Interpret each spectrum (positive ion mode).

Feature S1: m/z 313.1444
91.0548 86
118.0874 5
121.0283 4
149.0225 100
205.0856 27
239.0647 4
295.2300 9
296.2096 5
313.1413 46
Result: Likely Benzyl butyl phthalate, CCCCOC(=O)c1ccccc1C(=O)OCc1ccccc1 or a close isomer (C19H20O4, [M+H]+). It comes off at 12 s.
Peaks: 91.0548 C7H7+ | 121.0283 C7H5O2+ (C12H16O2 lost) | 149.0225 C8H5O3+ (C11H16O lost) | 205.0856 C12H13O3+ (C7H8O lost) | 313.1413 C19H21O4+ (precursor)
Chance of each structure for C19H20O4 [M+H]+: Benzyl butyl phthalate, CCCCOC(=O)c1ccccc1C(=O)OCc1ccccc1 44% | none of these 56%

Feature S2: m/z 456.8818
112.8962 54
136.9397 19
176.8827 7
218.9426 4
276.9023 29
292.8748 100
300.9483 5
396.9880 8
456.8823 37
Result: Likely inorganic or metal-containing ion. It comes off at 26 s.

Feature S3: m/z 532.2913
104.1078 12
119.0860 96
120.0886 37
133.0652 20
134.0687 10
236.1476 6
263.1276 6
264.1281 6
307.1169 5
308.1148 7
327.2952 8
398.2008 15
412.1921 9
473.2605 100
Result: By mass alone: 119.0860 C9H11+, 104.1078 C5H14NO+. Formula: undetermined. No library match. It comes off at 140 s.

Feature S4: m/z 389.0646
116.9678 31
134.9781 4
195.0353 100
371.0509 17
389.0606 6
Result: The ion at 195.0353 would be the monomer if this is a proton-bound dimer. Tentative formulas, best first: C13H18N4O6PS+ 0.17. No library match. It comes off at 147 s.

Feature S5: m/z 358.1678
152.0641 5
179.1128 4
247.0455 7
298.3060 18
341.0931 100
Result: Ion formula probably C18H21FN5O2+. This scan alone may not settle the call. Some main peaks are unassigned, so the spectrum may be mixed. It comes off at 226 s.

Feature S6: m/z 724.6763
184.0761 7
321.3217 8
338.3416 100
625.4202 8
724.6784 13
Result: Ion formula probably C45H90NO5+. It comes off at 285 s.
Peaks: 338.3416 C22H44NO+ | 724.6784 C45H90NO5+ (precursor)

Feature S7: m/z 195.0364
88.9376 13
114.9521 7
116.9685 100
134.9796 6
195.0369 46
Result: Likely inorganic or metal-containing ion. It comes off at 314 s.

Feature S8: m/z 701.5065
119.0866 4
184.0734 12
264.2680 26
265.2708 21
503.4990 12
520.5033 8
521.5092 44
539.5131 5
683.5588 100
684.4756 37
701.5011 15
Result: Ion formula probably C39H74O8P+. This spectrum alone may not be enough to confirm it. It comes off at 373 s.

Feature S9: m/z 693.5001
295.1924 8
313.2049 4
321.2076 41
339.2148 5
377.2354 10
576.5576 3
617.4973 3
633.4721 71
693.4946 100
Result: Tentative formulas, best first: C39H69N2O8+ 0.10. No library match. It comes off at 484 s.

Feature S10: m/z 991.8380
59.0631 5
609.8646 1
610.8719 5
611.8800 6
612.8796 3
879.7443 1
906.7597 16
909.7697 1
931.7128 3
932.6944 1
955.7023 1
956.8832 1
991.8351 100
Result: Ion formula probably C63H111N2O6+. Another ion of the same compound would help confirm this. It comes off at 629 s.

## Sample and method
Species: Homo sapiens
Clinical group: healthy control
Method: positive mode QTOF
Material: fasted plasma
Data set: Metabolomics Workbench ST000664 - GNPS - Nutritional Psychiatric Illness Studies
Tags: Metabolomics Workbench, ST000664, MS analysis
